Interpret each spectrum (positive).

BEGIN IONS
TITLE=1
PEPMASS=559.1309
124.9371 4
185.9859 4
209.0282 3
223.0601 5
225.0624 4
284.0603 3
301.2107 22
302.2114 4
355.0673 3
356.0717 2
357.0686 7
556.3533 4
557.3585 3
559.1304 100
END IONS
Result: Reads as siloxane background ion. A better scan would help confirm this. Confidence 0.93. Retention 8.2 min.

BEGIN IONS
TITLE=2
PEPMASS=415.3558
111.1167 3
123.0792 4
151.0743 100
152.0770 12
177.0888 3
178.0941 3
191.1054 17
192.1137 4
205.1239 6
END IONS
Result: C28H47O2+; most likely C28H46O2 as [M+H]+. No structure assigned. Confidence 0.70. Retention 8.5 min.
Possible structures for C28H46O2 [M+H]+ (probability): CC(C)=CCCC(C)CCCC(C)CCCC1(C)CCc2cc(O)c(C)c(C)c2O1 (28%); CC(C)=CCCC(C)CCCC(C)CCCC1(C)CCc2c(C)c(O)cc(C)c2O1 (13%); other (59%)
Fragment ions: m/z 151.0743 C9H11O2+; m/z 191.1054 C12H15O2+

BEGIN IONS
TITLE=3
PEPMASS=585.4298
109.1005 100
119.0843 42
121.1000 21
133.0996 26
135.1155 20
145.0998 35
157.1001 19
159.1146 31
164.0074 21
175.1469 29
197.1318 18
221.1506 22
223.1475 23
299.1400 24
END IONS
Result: C40H57O3+; most likely C40H56O3 as [M+H]+. No structure assigned. Class: Prenol lipids. Confidence 0.79. Retention 8.5 min.
Possible structures for C40H56O3 [M+H]+ (probability): Antheraxanthin, CC(C=CC=C(C)C=CC1=C(C)CC(O)CC1(C)C)=CC=CC=C(C)C=CC=C(C)C=CC12OC1(C)CC(O)CC2(C)C (24%); capsanthin, CC(C=CC=C(C)C=CC(=O)C1(C)CC(O)CC1(C)C)=CC=CC=C(C)C=CC=C(C)C=CC1=C(C)CC(O)CC1(C)C (21%); CC(=O)CCCC(C)(C)C(=O)C=CC(C)=CC=CC(C)=CC=CC=C(C)C=CC=C(C)C=CC12OC1(C)CCCC2(C)C (4%); other (51%)
Fragment ions: m/z 109.1005 C8H13+; m/z 119.0843 C9H11+; m/z 121.1000 C9H13+; m/z 133.0996 C10H13+; m/z 135.1155 C10H15+; m/z 145.0998 C11H13+; m/z 157.1001 C12H13+; m/z 159.1146 C12H15+; m/z 175.1469 C13H19+; m/z 197.1318 C15H17+; m/z 221.1506 C14H21O2+; m/z 223.1475 C17H19+; m/z 299.1400 C22H19O+

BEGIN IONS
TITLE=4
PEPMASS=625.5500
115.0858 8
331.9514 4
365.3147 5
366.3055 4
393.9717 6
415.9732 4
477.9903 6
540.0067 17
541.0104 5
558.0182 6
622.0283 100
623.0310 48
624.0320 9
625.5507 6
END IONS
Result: Ion formula C37H73N2O5+; adduct and structure open. Some main peaks are unassigned, so the spectrum may be mixed. Retention 9.2 min.

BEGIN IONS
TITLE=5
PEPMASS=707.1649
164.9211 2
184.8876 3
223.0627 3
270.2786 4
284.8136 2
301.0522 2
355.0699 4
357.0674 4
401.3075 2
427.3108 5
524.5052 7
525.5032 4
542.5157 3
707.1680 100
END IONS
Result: Reads as siloxane background ion. A better scan would help confirm this. Confidence 0.93. Retention 9.3 min.

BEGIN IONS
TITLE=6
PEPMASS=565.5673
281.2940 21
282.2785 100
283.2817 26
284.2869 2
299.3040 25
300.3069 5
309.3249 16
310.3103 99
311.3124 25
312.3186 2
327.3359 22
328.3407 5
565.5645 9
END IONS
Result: [M+H]+ of C36H72N2O2; probably N-[2-(hexadecanoylamino)ethyl]octadecanamide, CCCCCCCCCCCCCCCCCC(=O)NCCNC(=O)CCCCCCCCCCCCCCC or a near isomer. Confidence 0.73. Retention 9.5 min.
Possible structures for C36H72N2O2 [M+H]+ (probability): N-[2-(hexadecanoylamino)ethyl]octadecanamide, CCCCCCCCCCCCCCCCCC(=O)NCCNC(=O)CCCCCCCCCCCCCCC (73%); other (27%)
Fragment ions: m/z 281.2940 C18H37N2+; m/z 282.2785 C18H36NO+; m/z 299.3040 C18H39N2O+; m/z 309.3249 C20H41N2+; m/z 310.3103 C20H40NO+; m/z 327.3359 C20H43N2O+; m/z 565.5645 C36H73N2O2+ (precursor)

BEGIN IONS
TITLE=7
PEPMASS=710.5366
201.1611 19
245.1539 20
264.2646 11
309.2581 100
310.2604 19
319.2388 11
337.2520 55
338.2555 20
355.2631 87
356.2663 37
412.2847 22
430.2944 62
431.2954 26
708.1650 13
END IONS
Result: C44H72NO6+; most likely C44H71NO6 as [M+H]+. No structure assigned. Class: Steroids and steroid derivatives. A better scan would help confirm this. Confidence 0.86. Retention 9.5 min.
Possible structures for C44H71NO6 [M+H]+ (probability): CCCCCC=CCC=CCCCCCCCC(=O)OC1CCC2(C)C(CCC3C2CC(=O)C2(C)C(C(C)CCC(=O)NCC(=O)O)CCC32)C1 (in silico) (17%); other (83%)
Fragment ions: m/z 201.1611 C15H21+; m/z 245.1539 C16H21O2+; m/z 264.2646 C18H34N+; m/z 309.2581 C23H33+; m/z 319.2388 C24H31+; m/z 337.2520 C24H33O+; m/z 355.2631 C24H35O2+; m/z 412.2847 C26H38NO3+; m/z 430.2944 C26H40NO4+

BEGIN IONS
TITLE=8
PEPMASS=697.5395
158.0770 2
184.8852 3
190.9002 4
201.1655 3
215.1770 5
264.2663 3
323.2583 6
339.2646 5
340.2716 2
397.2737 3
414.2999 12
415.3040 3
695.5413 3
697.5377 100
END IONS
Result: Best ion formula, uncertain: C44H73O6+. Another ion of the same compound would help confirm this. Retention 9.6 min.

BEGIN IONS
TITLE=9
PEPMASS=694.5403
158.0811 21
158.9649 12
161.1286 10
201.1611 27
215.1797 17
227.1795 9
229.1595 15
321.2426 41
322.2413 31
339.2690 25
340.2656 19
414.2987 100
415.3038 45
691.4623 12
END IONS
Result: [M+H-H2O]+ of C44H73NO6; a weak lead is CCCCCC=CCC=CCCCCCCCC(=O)OC1CCC2(C)C(CCC3C2CC(O)C2(C)C(C(C)CCC(=O)NCC(=O)O)CCC32)C1 or something close to it. Confidence 0.54. Retention 9.6 min.
Possible structures for C44H73NO6 [M+H-H2O]+ (probability): CCCCCC=CCC=CCCCCCCCC(=O)OC1CCC2(C)C(CCC3C2CC(O)C2(C)C(C(C)CCC(=O)NCC(=O)O)CCC32)C1 (54%); other (46%)
Fragment ions: m/z 158.0811 C7H12NO3+; m/z 201.1611 C15H21+; m/z 215.1797 C16H23+; m/z 227.1795 C17H23+; m/z 339.2690 C24H35O+; m/z 414.2987 C26H40NO3+

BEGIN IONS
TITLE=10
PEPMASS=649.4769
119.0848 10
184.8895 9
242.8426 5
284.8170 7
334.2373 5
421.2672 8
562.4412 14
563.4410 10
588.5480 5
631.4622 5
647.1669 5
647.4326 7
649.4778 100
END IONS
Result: C35H66N2NaO7+; most likely C35H66N2O7 as [M+Na]+. No structure assigned. Class: Carboxylic acids and derivatives. A better scan would help confirm this. Confidence 0.89. Retention 9.6 min.
Possible structures for C35H66N2O7 [M+Na]+ (probability): NAGlySer 14:0/16:0, CCCCCCCCCCCCCC(=O)OC(CCCCCCCC)CCCCCCC(=O)NCC(=O)NC(CO)C(=O)O (5%); CC(C)CCCCCCCCCCCC(=O)OC(CCCCCCCCCC(C)C)CC(=O)NCC(=O)NC(CO)C(=O)O (in silico) (5%); CCCCCCCCCCCCCCC(=O)OC(CCCCCCC)CCCCCCC(=O)NCC(=O)NC(CO)C(=O)O (4%); CC(C)CCCCCCCCCCC(=O)OC(CCCCCCCCCCC(C)C)CC(=O)NCC(=O)NC(CO)C(=O)O (in silico) (3%); other (83%)
Fragment ions: m/z 119.0848 C9H11+; m/z 334.2373 C20H32NO3+; m/z 421.2672 C21H38N2NaO5+; m/z 631.4622 C35H64N2NaO6+ loss of H2O; m/z 649.4778 C35H66N2NaO7+ (precursor)

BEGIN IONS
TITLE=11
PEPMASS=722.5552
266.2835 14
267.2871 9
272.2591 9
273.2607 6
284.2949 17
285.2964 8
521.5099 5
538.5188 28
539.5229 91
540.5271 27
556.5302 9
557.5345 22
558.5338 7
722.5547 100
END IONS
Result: Tentatively the lipid HexCer 34:1;O2 (C40H77NO8, [M+Na]+). Another ion of the same compound would help confirm this. Confidence 0.56. Retention 9.7 min.
Fragment ions: m/z 266.2835 C18H36N+; m/z 272.2591 C16H34NO2+; m/z 284.2949 C18H38NO+; m/z 538.5188 C34H68NO3+ loss of C6H9NaO5; m/z 556.5302 C34H70NO4+ loss of C6H7NaO4; m/z 722.5547 C40H77NNaO8+ (precursor)

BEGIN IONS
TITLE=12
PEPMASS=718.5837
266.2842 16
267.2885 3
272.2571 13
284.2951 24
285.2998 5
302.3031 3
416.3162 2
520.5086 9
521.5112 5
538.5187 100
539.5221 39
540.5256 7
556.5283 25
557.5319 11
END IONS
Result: Likely the lipid HexCer 34:0;O3 (C40H79NO9, [M+H]+). Confidence 0.79. Retention 9.7 min.
Fragment ions: m/z 266.2842 C18H36N+; m/z 272.2571 C16H34NO2+; m/z 284.2951 C18H38NO+; m/z 520.5086 C34H66NO2+ loss of C6H14O7; m/z 538.5187 C34H68NO3+ loss of C6H12O6; m/z 556.5283 C34H70NO4+ loss of C6H10O5

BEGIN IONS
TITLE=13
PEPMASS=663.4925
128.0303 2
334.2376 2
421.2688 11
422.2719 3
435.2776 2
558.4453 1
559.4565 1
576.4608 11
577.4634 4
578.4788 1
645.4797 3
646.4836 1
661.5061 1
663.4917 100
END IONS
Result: [M+Na]+ of C36H68N2O7; a weak lead is Topostin D (D640), CCCCCCCCCCCCCC(CC(=O)NCC(=O)NC(CO)C(=O)O)OC(=O)CCCCCCCCCCCC(C)C or something close to it. Confidence 0.52. Retention 9.8 min.
Possible structures for C36H68N2O7 [M+Na]+ (probability): CC(C)CCCCCCCCCCCC(=O)OC(CCCCCCCCCCC(C)C)CC(=O)NCC(=O)NC(CO)C(=O)O (30%); Topostin D (D640), CCCCCCCCCCCCCC(CC(=O)NCC(=O)NC(CO)C(=O)O)OC(=O)CCCCCCCCCCCC(C)C (11%); NAGlySer 15:0/16:0, CCCCCCCCCCCCCCC(=O)OC(CCCCCCCC)CCCCCCC(=O)NCC(=O)NC(CO)C(=O)O (4%); CC(C)CCCCCCCCCCCC(CC(=O)NCC(=O)NC(CO)C(=O)O)OC(=O)CCCCCCCCCCC(C)C (in silico) (3%); other (52%)
Fragment ions: m/z 128.0303 C3H7NNaO3+; m/z 334.2376 C20H32NO3+; m/z 435.2776 C22H40N2NaO5+; m/z 578.4788 C35H64NO5+ loss of CH4NNaO2; m/z 645.4797 C36H66N2NaO6+ loss of H2O; m/z 663.4917 C36H68N2NaO7+ (precursor)

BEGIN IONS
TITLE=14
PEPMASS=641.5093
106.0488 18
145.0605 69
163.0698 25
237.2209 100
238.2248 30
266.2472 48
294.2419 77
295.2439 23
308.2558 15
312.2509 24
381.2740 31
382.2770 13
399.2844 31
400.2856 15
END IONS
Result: C36H69N2O7+; most likely C36H68N2O7 as [M+H]+. No structure assigned. Confidence 0.99. Retention 9.8 min.
Possible structures for C36H68N2O7 [M+H]+ (probability): Topostin D (D640), CCCCCCCCCCCCCC(CC(=O)NCC(=O)NC(CO)C(=O)O)OC(=O)CCCCCCCCCCCC(C)C (21%); CC(C)CCCCCCCCCCCC(=O)OC(CCCCCCCCCCC(C)C)CC(=O)NCC(=O)NC(CO)C(=O)O (20%); NAGlySer 15:0/16:0, CCCCCCCCCCCCCCC(=O)OC(CCCCCCCC)CCCCCCC(=O)NCC(=O)NC(CO)C(=O)O (13%); other (46%)
Fragment ions: m/z 106.0488 C3H8NO3+; m/z 145.0605 C5H9N2O3+; m/z 163.0698 C5H11N2O4+; m/z 237.2209 C16H29O+; m/z 266.2472 C17H32NO+; m/z 294.2419 C18H32NO2+; m/z 308.2558 C19H34NO2+; m/z 312.2509 C18H34NO3+; m/z 381.2740 C21H37N2O4+; m/z 399.2844 C21H39N2O5+

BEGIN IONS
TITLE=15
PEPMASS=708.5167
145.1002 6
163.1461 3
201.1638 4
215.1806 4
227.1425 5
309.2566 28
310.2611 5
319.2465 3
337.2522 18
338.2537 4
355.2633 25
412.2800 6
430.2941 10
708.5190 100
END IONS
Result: C42H71NNaO6+; most likely C42H71NO6 as [M+Na]+. No structure assigned. Another ion of the same compound would help confirm this. Confidence 0.89. Retention 10.0 min.
Fragment ions: m/z 145.1002 C11H13+; m/z 201.1638 C15H21+; m/z 227.1425 C16H19O+; m/z 309.2566 C23H33+; m/z 319.2465 C17H35O5+; m/z 337.2522 C24H33O+; m/z 355.2633 C24H35O2+; m/z 430.2941 C26H40NO4+; m/z 708.5190 C42H71NNaO6+ (precursor)

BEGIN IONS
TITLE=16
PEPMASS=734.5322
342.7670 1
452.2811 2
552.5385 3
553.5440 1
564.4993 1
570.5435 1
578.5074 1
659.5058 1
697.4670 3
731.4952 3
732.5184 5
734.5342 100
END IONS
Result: Best ion formula, uncertain: C44H73NNaO6+. A better scan would help confirm this. Retention 10.0 min.

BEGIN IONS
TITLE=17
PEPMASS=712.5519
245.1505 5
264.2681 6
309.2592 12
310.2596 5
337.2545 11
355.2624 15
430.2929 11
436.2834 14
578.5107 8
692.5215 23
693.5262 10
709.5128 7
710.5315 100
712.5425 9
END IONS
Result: C44H74NO6+; most likely C44H73NO6 as [M+H]+. No structure assigned. Retention 10.0 min.

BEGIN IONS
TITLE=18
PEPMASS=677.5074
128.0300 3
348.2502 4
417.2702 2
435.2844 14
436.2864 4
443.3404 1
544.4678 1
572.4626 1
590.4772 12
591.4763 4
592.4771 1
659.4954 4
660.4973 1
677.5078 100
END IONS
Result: C37H70N2NaO7+; most likely C37H70N2O7 as [M+Na]+. No structure assigned. Class: Carboxylic acids and derivatives. Confidence 0.99. Retention 10.0 min.
Possible structures for C37H70N2O7 [M+Na]+ (probability): CC(C)CCCCCCCCCCCC(=O)OC(CCCCCCCCCCCC(C)C)CC(=O)NCC(=O)NC(CO)C(=O)O (48%); NAGlySer 15:0/17:0, CCCCCCCCCCCCCCC(=O)OC(CCCCCCCC)CCCCCCCC(=O)NCC(=O)NC(CO)C(=O)O (7%); CCCC(C)CCCCCCCCCC(CC(=O)NCC(=O)NC(CO)C(=O)O)OC(=O)CCCCCCCCCCCC(C)C (5%); other (40%)
Fragment ions: m/z 128.0300 C3H7NNaO3+; m/z 417.2702 C22H38N2NaO4+; m/z 443.3404 C22H48N2NaO5+; m/z 659.4954 C37H68N2NaO6+ loss of H2O; m/z 677.5078 C37H70N2NaO7+ (precursor)

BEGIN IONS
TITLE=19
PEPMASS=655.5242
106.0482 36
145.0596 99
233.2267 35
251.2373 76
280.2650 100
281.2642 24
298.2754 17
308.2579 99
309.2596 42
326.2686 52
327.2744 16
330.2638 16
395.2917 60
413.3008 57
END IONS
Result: C37H71N2O7+; most likely C37H70N2O7 as [M+H]+. No structure assigned. Confidence 1.00. Retention 10.0 min.
Possible structures for C37H70N2O7 [M+H]+ (probability): CC(C)CCCCCCCCCCCC(=O)OC(CCCCCCCCCCCC(C)C)CC(=O)NCC(=O)NC(CO)C(=O)O (49%); NAGlySer 15:0/17:0, CCCCCCCCCCCCCCC(=O)OC(CCCCCCCC)CCCCCCCC(=O)NCC(=O)NC(CO)C(=O)O (5%); other (46%)
Fragment ions: m/z 106.0482 C3H8NO3+; m/z 145.0596 C5H9N2O3+; m/z 233.2267 C17H29+; m/z 251.2373 C17H31O+; m/z 308.2579 C19H34NO2+; m/z 326.2686 C19H36NO3+; m/z 330.2638 C18H36NO4+; m/z 413.3008 C22H41N2O5+

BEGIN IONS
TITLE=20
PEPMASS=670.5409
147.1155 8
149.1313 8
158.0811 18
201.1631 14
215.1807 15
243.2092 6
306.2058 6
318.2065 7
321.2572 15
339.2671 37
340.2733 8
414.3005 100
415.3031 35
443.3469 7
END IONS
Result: [M+H-H2O]+ of C42H73NO6; a weak lead is CCCCCCCCCCCCCCCC(=O)OC1CCC2(C)C(CCC3C2CC(O)C2(C)C(C(C)CCC(=O)NCC(=O)O)CCC32)C1 or something close to it. Confidence 0.55. Retention 10.0 min.
Possible structures for C42H73NO6 [M+H-H2O]+ (probability): CCCCCCCCCCCCCCCC(=O)OC1CCC2(C)C(CCC3C2CC(O)C2(C)C(C(C)CCC(=O)NCC(=O)O)CCC32)C1 (55%); other (45%)
Fragment ions: m/z 147.1155 C11H15+; m/z 149.1313 C11H17+; m/z 158.0811 C7H12NO3+; m/z 201.1631 C15H21+; m/z 243.2092 C18H27+; m/z 306.2058 C18H28NO3+; m/z 318.2065 C19H28NO3+; m/z 321.2572 C24H33+; m/z 339.2671 C24H35O+; m/z 414.3005 C26H40NO3+; m/z 443.3469 C29H47O3+

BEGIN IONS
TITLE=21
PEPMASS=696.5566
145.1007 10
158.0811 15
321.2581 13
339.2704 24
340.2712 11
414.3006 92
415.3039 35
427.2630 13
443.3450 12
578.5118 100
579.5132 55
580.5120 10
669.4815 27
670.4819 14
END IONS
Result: [M+H]+ of C44H73NO5; a weak lead is CCCCCC=CCC=CCCCCCCCC(=O)OC1CCC2(C)C(CCC3C2CCC2(C)C(C(C)CCC(=O)NCC(=O)O)CCC32)C1 or something close to it. Class: Steroids and steroid derivatives. A better scan would help confirm this. Confidence 0.51. Retention 10.0 min.
Possible structures for C44H73NO5 [M+H]+ (probability): CCCCCC=CCC=CCCCCCCCC(=O)OC1CCC2(C)C(CCC3C2CCC2(C)C(C(C)CCC(=O)NCC(=O)O)CCC32)C1 (32%); CCCCCC=CCC=CCCCCCCCC(=O)OC1CC2C(CCC3CCCCC32C)C2CCC(C(C)CCC(=O)NCC(=O)O)C12C (in silico) (3%); other (65%)
Fragment ions: m/z 145.1007 C11H13+; m/z 158.0811 C7H12NO3+; m/z 321.2581 C24H33+; m/z 414.3006 C26H40NO3+; m/z 578.5118 C36H68NO4+ loss of C8H6O; m/z 579.5132 C40H67O2+ loss of C4H7NO3

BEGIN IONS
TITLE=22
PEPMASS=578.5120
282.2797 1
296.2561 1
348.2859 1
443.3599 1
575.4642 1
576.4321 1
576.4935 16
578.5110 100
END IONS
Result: Ion formula C34H69NNaO4+; adduct and structure open. Another ion of the same compound would help confirm this. Retention 10.1 min.

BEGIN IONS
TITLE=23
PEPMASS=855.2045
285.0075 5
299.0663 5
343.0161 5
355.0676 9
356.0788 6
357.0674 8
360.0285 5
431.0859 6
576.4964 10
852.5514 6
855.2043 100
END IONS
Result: Reads as siloxane background ion. A better scan would help confirm this. Confidence 0.93. Retention 10.2 min.

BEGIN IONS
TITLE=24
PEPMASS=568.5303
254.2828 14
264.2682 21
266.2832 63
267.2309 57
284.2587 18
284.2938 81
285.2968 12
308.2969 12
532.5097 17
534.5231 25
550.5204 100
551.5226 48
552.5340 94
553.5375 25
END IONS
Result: Tentatively the lipid Cer 35:1;O3 (C35H69NO4, [M+H]+). Confidence 0.68. Retention 10.2 min.
Fragment ions: m/z 254.2828 C17H36N+; m/z 264.2682 C18H34N+; m/z 266.2832 C18H36N+; m/z 267.2309 C17H31O2+; m/z 284.2587 C17H34NO2+; m/z 284.2938 C18H38NO+; m/z 532.5097 C35H66NO2+ loss of 2 H2O; m/z 550.5204 C35H68NO3+ loss of H2O

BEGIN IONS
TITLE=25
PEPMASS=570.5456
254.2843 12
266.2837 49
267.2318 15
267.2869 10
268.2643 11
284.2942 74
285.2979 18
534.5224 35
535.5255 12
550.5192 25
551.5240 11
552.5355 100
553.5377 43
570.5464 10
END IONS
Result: Tentatively the lipid Cer 35:0;O3 (C35H71NO4, [M+H]+). Confidence 0.51. Retention 10.2 min.
Fragment ions: m/z 254.2843 C17H36N+; m/z 266.2837 C18H36N+; m/z 267.2318 C17H31O2+; m/z 268.2643 C17H34NO+; m/z 284.2942 C18H38NO+; m/z 534.5224 C35H68NO2+ loss of 2 H2O; m/z 552.5355 C35H70NO3+ loss of H2O; m/z 570.5464 C35H72NO4+ (precursor)

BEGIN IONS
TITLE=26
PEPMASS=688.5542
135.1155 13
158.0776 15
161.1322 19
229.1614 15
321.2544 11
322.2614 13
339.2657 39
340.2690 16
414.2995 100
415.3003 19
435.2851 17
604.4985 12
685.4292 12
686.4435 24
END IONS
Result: [M+H]+ of C42H73NO6; a weak lead is CCCCCCCCCCCCCCCC(=O)OC1CCC2(C)C(CCC3C2CC(O)C2(C)C(C(C)CCC(=O)NCC(=O)O)CCC32)C1 or something close to it. Confidence 0.54. Retention 10.3 min.
Possible structures for C42H73NO6 [M+H]+ (probability): CCCCCCCCCCCCCCCC(=O)OC1CCC2(C)C(CCC3C2CC(O)C2(C)C(C(C)CCC(=O)NCC(=O)O)CCC32)C1 (54%); CCCCCCCCCCCCCCCC(=O)OC1CC2C(CCC3CC(O)CCC32C)C2CCC(C(C)CCC(=O)NCC(=O)O)C12C (in silico) (3%); other (43%)
Fragment ions: m/z 135.1155 C10H15+; m/z 161.1322 C12H17+; m/z 321.2544 C24H33+; m/z 339.2657 C24H35O+; m/z 414.2995 C26H40NO3+

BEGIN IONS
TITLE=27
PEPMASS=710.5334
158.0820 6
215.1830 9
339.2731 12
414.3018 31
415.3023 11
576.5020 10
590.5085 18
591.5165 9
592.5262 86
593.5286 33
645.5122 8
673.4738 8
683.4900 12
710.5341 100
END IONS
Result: [M+Na]+ of C42H73NO6; a weak lead is CCCCCCCCCCCCCCCC(=O)OC1CCC2(C)C(CCC3C2CC(O)C2(C)C(C(C)CCC(=O)NCC(=O)O)CCC32)C1 or something close to it. Another ion of the same compound would help confirm this. Confidence 0.55. Retention 10.3 min.

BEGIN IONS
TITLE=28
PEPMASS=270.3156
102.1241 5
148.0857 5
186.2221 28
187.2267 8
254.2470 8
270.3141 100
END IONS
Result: Best ion formula, uncertain: C18H40N+. Confidence 0.90. Retention 10.3 min.
Fragment ions: m/z 186.2221 C12H28N+ loss of C6H12; m/z 270.3141 C18H40N+ (precursor)

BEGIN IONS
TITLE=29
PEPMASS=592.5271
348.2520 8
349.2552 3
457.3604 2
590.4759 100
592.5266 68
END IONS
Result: Best ion formula, uncertain: C35H71NNaO4+. Another ion of the same compound would help confirm this. Retention 10.4 min.

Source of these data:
Organism or sample type: Homo sapiens
Instrument: maXis
Preparation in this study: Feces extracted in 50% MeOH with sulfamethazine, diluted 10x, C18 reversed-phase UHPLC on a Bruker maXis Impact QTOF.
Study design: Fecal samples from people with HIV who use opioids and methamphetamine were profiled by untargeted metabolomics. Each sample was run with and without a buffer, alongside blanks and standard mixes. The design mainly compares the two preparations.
Extract: 50% methanol
Method: C18 RP-UHPLC, Bruker maXis Impact
Material: feces
Clinical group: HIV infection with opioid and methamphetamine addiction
Treatment: no buffer
Study: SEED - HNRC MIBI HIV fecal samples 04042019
Keywords: CMI, SEED, HIV, fecal, Human
Repository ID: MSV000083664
